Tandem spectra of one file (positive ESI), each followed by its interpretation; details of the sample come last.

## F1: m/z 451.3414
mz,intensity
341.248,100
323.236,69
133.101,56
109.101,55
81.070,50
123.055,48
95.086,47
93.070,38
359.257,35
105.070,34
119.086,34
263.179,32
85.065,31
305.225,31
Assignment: Best ion formula, uncertain: C27H47O5+. This scan alone may not settle the call. (p = 0.88). RT = 4.8 min.
Peaks:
- 81.070 C6H9+
- 85.065 C5H9O+
- 93.070 C7H9+
- 95.086 C7H11+
- 105.070 C8H9+
- 109.101 C8H13+
- 119.086 C9H11+

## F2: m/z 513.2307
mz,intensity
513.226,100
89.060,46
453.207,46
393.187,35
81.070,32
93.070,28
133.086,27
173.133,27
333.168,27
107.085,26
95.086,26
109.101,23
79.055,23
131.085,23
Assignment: Losses from the precursor: C6H12O6 to 333.168. Fragments with one fitting formula: 173.133 C13H17+, 131.085 C10H11+, 109.101 C8H13+, 107.085 C8H11+, 95.086 C7H11+, 93.070 C7H9+, 89.060 C4H9O2+, 81.070 C6H9+, 79.055 C6H7+. Commonly read as 89.060 (polyethylene glycol unit), though other structures fit. Tentative formulas, best first: C23H38NaO11+ (score 0.37, explains 100%). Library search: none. RT = 4.8 min

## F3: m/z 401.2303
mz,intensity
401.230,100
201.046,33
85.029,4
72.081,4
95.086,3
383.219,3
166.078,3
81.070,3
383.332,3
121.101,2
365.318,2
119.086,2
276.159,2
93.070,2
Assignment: Best ion formula, uncertain: C22H34NaO5+. Another ion of the same compound would help confirm this. RT = 4.8 min

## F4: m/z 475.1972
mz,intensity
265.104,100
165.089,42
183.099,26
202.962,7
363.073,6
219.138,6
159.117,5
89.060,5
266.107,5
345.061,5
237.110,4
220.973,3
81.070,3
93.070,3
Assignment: Ion C20H36NaO9S+, likely [M+Na]+ of C20H36O9S; structure open. Likely class: Fatty Acyls. (p = 0.84). RT = 4.8 min.
Peaks:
- 89.060 C4H9O2+
- 159.117 C12H15+
- 165.089 C8H14NaO2+
- 183.099 C8H16NaO3+
- 202.962 C4H4NaO6S+
- 219.138 C14H19O2+
- 265.104 C12H18NaO5+
- 345.061 C12H18NaO8S+ (C8H18O lost)
- 363.073 C12H20NaO9S+ (C8H16 lost)

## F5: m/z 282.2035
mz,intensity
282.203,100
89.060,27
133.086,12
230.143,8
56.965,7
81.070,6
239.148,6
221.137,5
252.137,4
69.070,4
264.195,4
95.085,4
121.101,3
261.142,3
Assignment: Fragments with one fitting formula: 89.060 C4H9O2+, 81.070 C6H9+, 69.070 C5H9+. Commonly read as 89.060 (polyethylene glycol unit), though other structures fit. No confident formula. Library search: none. RT = 4.8 min

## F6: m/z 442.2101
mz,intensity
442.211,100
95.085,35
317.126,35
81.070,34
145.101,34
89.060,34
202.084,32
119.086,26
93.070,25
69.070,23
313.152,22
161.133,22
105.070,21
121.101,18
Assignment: Ion C25H29N3NaO3+, likely [M+Na]+ of C25H29N3O3; structure open. This scan alone may not settle the call. (p = 0.71). RT = 4.8 min.
Peaks:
- 69.070 C5H9+
- 81.070 C6H9+
- 93.070 C7H9+
- 95.085 C7H11+
- 105.070 C8H9+
- 119.086 C9H11+
- 121.101 C9H13+
- 145.101 C11H13+
- 161.133 C12H17+
- 202.084 C10H13NNaO2+
- 313.152 C16H22N2NaO3+ (C9H7N lost)
- 317.126 C18H18N2NaO2+ (C7H11NO lost)
- 442.211 C25H29N3NaO3+ (precursor)

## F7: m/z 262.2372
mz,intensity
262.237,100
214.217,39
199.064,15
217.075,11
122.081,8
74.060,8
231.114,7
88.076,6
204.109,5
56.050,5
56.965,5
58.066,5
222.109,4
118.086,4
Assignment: Best ion formula, uncertain: C14H32NO3+. (p = 0.70). RT = 4.8 min.
Structure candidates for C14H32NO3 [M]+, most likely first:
- CCCCCCCCCC[N+](CO)(CO)CCO (in silico) (11%)
- CCCCCCCCCC[N+](O)(CCO)CCO (in silico) (6%)
- not listed (83%)
Peaks:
- 56.050 C3H6N+
- 58.066 C3H8N+
- 74.060 C3H8NO+ (C11H24O2 lost)
- 88.076 C4H10NO+ (C10H22O2 lost)
- 118.086 C5H12NO2+ (C9H20O lost)
- 122.081 C4H12NO3+ (C10H20 lost)
- 214.217 C13H28NO+ (CH4O2 lost)
- 262.237 C14H32NO3+ (precursor)

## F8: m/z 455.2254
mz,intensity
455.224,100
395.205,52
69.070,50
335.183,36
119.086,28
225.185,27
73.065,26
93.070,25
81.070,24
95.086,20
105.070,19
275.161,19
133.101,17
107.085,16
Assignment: Ion C21H36NaO9+, likely [M+Na]+ of C21H36O9; structure open. (p = 0.73). RT = 4.8 min.
Peaks:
- 69.070 C5H9+
- 73.065 C4H9O+
- 81.070 C6H9+
- 93.070 C7H9+
- 95.086 C7H11+
- 105.070 C8H9+
- 107.085 C8H11+
- 119.086 C9H11+
- 225.185 C14H25O2+
- 275.161 C15H24NaO3+ (C6H12O6 lost)
- 335.183 C17H28NaO5+ (C4H8O4 lost)
- 395.205 C19H32NaO7+ (C2H4O2 lost)
- 455.224 C21H36NaO9+ (precursor)

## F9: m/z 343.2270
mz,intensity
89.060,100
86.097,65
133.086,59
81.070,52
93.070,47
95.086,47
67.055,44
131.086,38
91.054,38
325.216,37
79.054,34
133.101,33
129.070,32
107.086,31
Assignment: Losses from the precursor: H2O to 325.216. Fragments with one fitting formula: 131.086 C10H11+, 129.070 C10H9+, 107.086 C8H11+, 95.086 C7H11+, 93.070 C7H9+, 91.054 C7H7+, 89.060 C4H9O2+, 86.097 C5H12N+, 81.070 C6H9+, 79.054 C6H7+, 67.055 C5H7+. Commonly read as 91.054 (benzyl or tropylium), 89.060 (polyethylene glycol unit), 86.097 (leucine or isoleucine immonium), though other structures fit. No confident formula. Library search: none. RT = 4.8 min

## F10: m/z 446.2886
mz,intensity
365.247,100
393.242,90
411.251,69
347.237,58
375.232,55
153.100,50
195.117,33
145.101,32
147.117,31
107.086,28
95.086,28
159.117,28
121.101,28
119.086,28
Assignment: Ion C26H40NO5+, likely [M+NH4]+ of C26H36O5; structure open. (p = 0.80). RT = 4.8 min.
Peaks:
- 95.086 C7H11+
- 107.086 C8H11+
- 119.086 C9H11+
- 121.101 C9H13+
- 145.101 C11H13+
- 147.117 C11H15+
- 159.117 C12H15+
- 195.117 C15H15+
- 347.237 C25H31O+ (CH9NO4 lost)
- 365.247 C25H33O2+ (CH7NO3 lost)
- 375.232 C26H31O2+ (H9NO3 lost)
- 393.242 C26H33O3+ (2 H2O + NH3 lost)

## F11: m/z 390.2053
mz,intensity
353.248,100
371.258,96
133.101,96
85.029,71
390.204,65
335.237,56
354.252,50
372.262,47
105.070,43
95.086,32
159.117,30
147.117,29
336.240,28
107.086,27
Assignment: Fragments with one fitting formula: 159.117 C12H15+, 147.117 C11H15+, 107.086 C8H11+, 105.070 C8H9+, 95.086 C7H11+, 85.029 C4H5O2+. No confident formula. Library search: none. RT = 4.8 min

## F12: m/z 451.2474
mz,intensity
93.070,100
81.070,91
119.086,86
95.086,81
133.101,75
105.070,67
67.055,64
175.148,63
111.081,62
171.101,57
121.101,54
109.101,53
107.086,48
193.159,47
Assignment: Fragments with one fitting formula: 171.101 C9H15O3+, 121.101 C9H13+, 119.086 C9H11+, 111.081 C7H11O+, 109.101 C8H13+, 107.086 C8H11+, 105.070 C8H9+, 95.086 C7H11+, 93.070 C7H9+, 81.070 C6H9+, 67.055 C5H7+. No confident formula. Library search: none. RT = 4.8 min

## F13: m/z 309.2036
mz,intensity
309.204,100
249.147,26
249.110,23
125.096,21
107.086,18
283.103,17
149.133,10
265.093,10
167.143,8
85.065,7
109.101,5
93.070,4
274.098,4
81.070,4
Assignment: Best ion formula, uncertain: C16H30NaO4+. (p = 0.50). RT = 4.9 min.
Peaks:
- 81.070 C6H9+
- 85.065 C5H9O+
- 93.070 C7H9+
- 107.086 C8H11+
- 109.101 C8H13+
- 125.096 C8H13O+ (C8H17NaO3 lost)
- 149.133 C11H17+ (C5H13NaO4 lost)
- 167.143 C11H19O+ (C5H11NaO3 lost)
- 249.147 C13H22NaO3+ (C3H8O lost)
- 309.204 C16H30NaO4+ (precursor)

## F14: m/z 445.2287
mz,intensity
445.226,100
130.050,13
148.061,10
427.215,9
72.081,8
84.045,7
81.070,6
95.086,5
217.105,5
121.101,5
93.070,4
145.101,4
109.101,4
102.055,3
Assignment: Fragments with one fitting formula: 148.061 C5H10NO4+, 145.101 C11H13+, 130.050 C5H8NO3+, 121.101 C9H13+, 109.101 C8H13+, 102.055 C4H8NO2+, 95.086 C7H11+, 93.070 C7H9+, 84.045 C4H6NO+, 81.070 C6H9+, 72.081 C4H10N+. Commonly read as 84.045 (glutamate or glutamine fragment), though other structures fit. No confident formula. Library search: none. RT = 4.9 min

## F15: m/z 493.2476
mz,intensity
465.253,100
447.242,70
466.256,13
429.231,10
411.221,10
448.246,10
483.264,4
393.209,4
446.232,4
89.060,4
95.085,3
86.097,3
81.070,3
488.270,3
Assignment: Losses from the precursor: CO to 465.253, CH2O2 to 447.242, CH2O2 + H2O to 429.231. No confident formula. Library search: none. RT = 4.9 min

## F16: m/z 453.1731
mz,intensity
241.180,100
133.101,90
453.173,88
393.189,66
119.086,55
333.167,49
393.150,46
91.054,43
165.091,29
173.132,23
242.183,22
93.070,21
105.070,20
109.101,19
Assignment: Ion C20H30NaO10+, likely [M+Na]+ of C20H30O10; structure open. (p = 0.83). RT = 4.9 min.
Structure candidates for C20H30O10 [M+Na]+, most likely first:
- CC(=O)OC(C)CC(CC(CC1CC(OC(C)=O)CC(=O)O1)OC(C)=O)OC(C)=O (22%)
- CC(=O)OCC1C(COC(C)=O)C(COC(C)=O)C(COC(C)=O)C1COC(C)=O (4%)
- not listed (74%)
Peaks:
- 91.054 C7H7+
- 93.070 C7H9+
- 105.070 C8H9+
- 109.101 C8H13+
- 119.086 C9H11+
- 165.091 C10H13O2+
- 173.132 C13H17+
- 241.180 C14H25O3+
- 333.167 C17H26NaO5+ (C3H4O5 lost)
- 453.173 C20H30NaO10+ (precursor)

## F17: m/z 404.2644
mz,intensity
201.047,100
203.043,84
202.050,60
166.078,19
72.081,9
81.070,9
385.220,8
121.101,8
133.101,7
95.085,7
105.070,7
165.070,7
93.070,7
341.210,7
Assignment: Best ion formula, uncertain: C20H38NO7+. This scan alone may not settle the call. RT = 4.9 min

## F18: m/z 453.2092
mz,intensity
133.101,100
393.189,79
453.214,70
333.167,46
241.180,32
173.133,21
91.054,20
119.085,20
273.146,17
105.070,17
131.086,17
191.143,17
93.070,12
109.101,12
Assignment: Losses from the precursor: C2H4O2 to 393.189, C6H12O6 to 273.146. Fragments with one fitting formula: 173.133 C13H17+, 131.086 C10H11+, 119.085 C9H11+, 109.101 C8H13+, 105.070 C8H9+, 93.070 C7H9+, 91.054 C7H7+. Commonly read as 91.054 (benzyl or tropylium), though other structures fit. Tentative formulas, best first: C21H34NaO9+ (score 0.29, explains 100%). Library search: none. RT = 4.9 min

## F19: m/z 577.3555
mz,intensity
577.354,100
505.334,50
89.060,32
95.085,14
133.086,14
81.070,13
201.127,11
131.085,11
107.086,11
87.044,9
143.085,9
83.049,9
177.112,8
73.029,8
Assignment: Fragments with one fitting formula: 143.085 C11H11+, 131.085 C10H11+, 107.086 C8H11+, 95.085 C7H11+, 89.060 C4H9O2+, 87.044 C4H7O2+, 83.049 C5H7O+, 81.070 C6H9+, 73.029 C3H5O2+. Commonly read as 89.060 (polyethylene glycol unit), though other structures fit. No confident formula. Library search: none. RT = 4.9 min

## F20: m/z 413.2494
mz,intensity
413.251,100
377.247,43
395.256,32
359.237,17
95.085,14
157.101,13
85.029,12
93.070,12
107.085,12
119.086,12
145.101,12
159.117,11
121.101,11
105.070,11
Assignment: Fragments with one fitting formula: 159.117 C12H15+, 157.101 C12H13+, 145.101 C11H13+, 121.101 C9H13+, 119.086 C9H11+, 107.085 C8H11+, 105.070 C8H9+, 95.085 C7H11+, 93.070 C7H9+, 85.029 C4H5O2+. No confident formula. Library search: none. RT = 4.9 min

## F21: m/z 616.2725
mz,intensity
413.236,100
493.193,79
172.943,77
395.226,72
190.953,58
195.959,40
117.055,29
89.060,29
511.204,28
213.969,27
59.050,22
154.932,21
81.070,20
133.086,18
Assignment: Fragments with one fitting formula: 117.055 C5H9O3+, 89.060 C4H9O2+, 81.070 C6H9+, 59.050 C3H7O+. Commonly read as 89.060 (polyethylene glycol unit), though other structures fit. No confident formula. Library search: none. RT = 5.0 min

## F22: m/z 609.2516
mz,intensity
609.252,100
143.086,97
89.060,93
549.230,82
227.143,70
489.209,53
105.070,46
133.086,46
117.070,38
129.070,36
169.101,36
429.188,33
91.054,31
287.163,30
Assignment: Ion C28H42NaO13+, likely [M+Na]+ of C28H42O13; structure open. (p = 0.83). RT = 5.0 min.
Peaks:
- 89.060 C4H9O2+
- 91.054 C7H7+
- 105.070 C8H9+
- 117.070 C9H9+
- 129.070 C10H9+
- 143.086 C11H11+
- 169.101 C13H13+
- 227.143 C16H19O+
- 287.163 C18H23O3+
- 429.188 C22H30NaO7+ (C6H12O6 lost)
- 489.209 C24H34NaO9+ (C4H8O4 lost)
- 549.230 C26H38NaO11+ (C2H4O2 lost)
- 609.252 C28H42NaO13+ (precursor)

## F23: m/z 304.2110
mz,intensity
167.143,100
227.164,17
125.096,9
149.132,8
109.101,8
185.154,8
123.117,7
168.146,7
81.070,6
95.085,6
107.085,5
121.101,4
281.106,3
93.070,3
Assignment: Ion C15H30NO5+, likely [M+NH4]+ of C15H26O5; structure open. (p = 0.81). RT = 5.0 min.
Peaks:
- 81.070 C6H9+
- 95.085 C7H11+
- 107.085 C8H11+ (C7H19NO5 lost)
- 109.101 C8H13+ (C7H17NO5 lost)
- 123.117 C9H15+ (C6H15NO5 lost)
- 125.096 C8H13O+ (C7H17NO4 lost)
- 149.132 C11H17+ (C4H13NO5 lost)
- 167.143 C11H19O+ (C4H11NO4 lost)
- 185.154 C11H21O2+ (C4H9NO3 lost)
- 227.164 C13H23O3+ (C2H7NO2 lost)

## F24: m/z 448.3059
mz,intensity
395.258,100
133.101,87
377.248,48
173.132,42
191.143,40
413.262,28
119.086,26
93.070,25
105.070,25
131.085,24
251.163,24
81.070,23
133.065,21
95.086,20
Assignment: Ion C26H42NO5+, likely [M+NH4]+ of C26H38O5; structure open. (p = 0.85). RT = 5.0 min.
Peaks:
- 81.070 C6H9+
- 93.070 C7H9+
- 95.086 C7H11+
- 105.070 C8H9+
- 119.086 C9H11+
- 131.085 C10H11+
- 133.065 C9H9O+
- 173.132 C13H17+
- 191.143 C13H19O+
- 251.163 C15H23O3+ (C11H19NO2 lost)
- 377.248 C26H33O2+ (H9NO3 lost)
- 395.258 C26H35O3+ (2 H2O + NH3 lost)

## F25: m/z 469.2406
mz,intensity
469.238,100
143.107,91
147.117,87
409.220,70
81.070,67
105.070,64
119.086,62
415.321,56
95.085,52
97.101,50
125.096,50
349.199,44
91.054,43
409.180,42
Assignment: Best ion formula, uncertain: C22H38NaO9+. Another ion of the same compound would help confirm this. (p = 0.72). RT = 5.0 min.
Peaks:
- 81.070 C6H9+
- 91.054 C7H7+
- 95.085 C7H11+
- 97.101 C7H13+
- 105.070 C8H9+
- 119.086 C9H11+
- 125.096 C8H13O+
- 143.107 C8H15O2+
- 147.117 C11H15+
- 349.199 C18H30NaO5+ (C4H8O4 lost)
- 409.220 C20H34NaO7+ (C2H4O2 lost)
- 469.238 C22H38NaO9+ (precursor)

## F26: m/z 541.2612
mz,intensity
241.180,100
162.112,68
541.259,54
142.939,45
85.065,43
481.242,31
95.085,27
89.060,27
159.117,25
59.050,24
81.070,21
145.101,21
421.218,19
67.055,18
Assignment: Losses from the precursor: C2H4O2 to 481.242. Fragments with one fitting formula: 162.112 C7H16NO3+, 159.117 C12H15+, 145.101 C11H13+, 95.085 C7H11+, 89.060 C4H9O2+, 85.065 C5H9O+, 81.070 C6H9+, 67.055 C5H7+, 59.050 C3H7O+. Commonly read as 89.060 (polyethylene glycol unit), though other structures fit. No confident formula. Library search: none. RT = 5.0 min

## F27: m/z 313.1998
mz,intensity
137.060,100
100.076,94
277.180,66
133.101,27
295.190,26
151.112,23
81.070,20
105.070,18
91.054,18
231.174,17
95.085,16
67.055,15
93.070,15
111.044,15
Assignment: Ion C17H29O5+, likely [M+H]+ of C17H28O5; structure open. (p = 0.88). RT = 5.0 min.
Structure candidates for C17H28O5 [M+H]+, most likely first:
- 11-(2-hydroxy-3,4-dimethyl-5-oxofuran-2-yl)undecanoic acid, CC1=C(C)C(O)(CCCCCCCCCCC(=O)O)OC1=O (46%)
- not listed (54%)
Peaks:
- 67.055 C5H7+
- 81.070 C6H9+
- 91.054 C7H7+
- 93.070 C7H9+
- 95.085 C7H11+
- 105.070 C8H9+
- 111.044 C6H7O2+
- 137.060 C8H9O2+ (C9H20O3 lost)
- 151.112 C10H15O+ (C7H14O4 lost)
- 231.174 C16H23O+ (CH6O4 lost)
- 277.180 C17H25O3+ (2 H2O lost)
- 295.190 C17H27O4+ (H2O lost)

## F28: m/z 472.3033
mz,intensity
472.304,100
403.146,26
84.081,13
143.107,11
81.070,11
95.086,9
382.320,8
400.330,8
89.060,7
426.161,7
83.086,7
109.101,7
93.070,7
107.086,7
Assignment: The ion is C26H43NNaO5+. Another ion of the same compound would help confirm this. (p = 0.97). RT = 5.0 min.
Peaks:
- 81.070 C6H9+
- 83.086 C6H11+
- 84.081 C5H10N+
- 93.070 C7H9+
- 95.086 C7H11+
- 107.086 C8H11+
- 109.101 C8H13+
- 143.107 C8H15O2+
- 382.320 C25H43NaO+•
- 472.304 C26H43NNaO5+ (precursor)

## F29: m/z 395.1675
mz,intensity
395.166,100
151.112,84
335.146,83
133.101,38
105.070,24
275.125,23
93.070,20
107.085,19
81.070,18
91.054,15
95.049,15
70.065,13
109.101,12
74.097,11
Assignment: Losses from the precursor: C2H4O2 to 335.146. Fragments with one fitting formula: 151.112 C10H15O+, 109.101 C8H13+, 107.085 C8H11+, 105.070 C8H9+, 95.049 C6H7O+, 93.070 C7H9+, 91.054 C7H7+, 81.070 C6H9+, 74.097 C4H12N+, 70.065 C4H8N+. Commonly read as 91.054 (benzyl or tropylium), 70.065 (proline immonium), though other structures fit. No confident formula. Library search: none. RT = 5.0 min

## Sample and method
Organism: Homo sapiens
Acquired on: Q Exactive
Study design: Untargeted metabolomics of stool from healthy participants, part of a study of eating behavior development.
Extract: ethanol-water (9:1)
Method: C18 RP-UHPLC, Q Exactive, positive mode
Clinical group: healthy
Material: stool
Dataset: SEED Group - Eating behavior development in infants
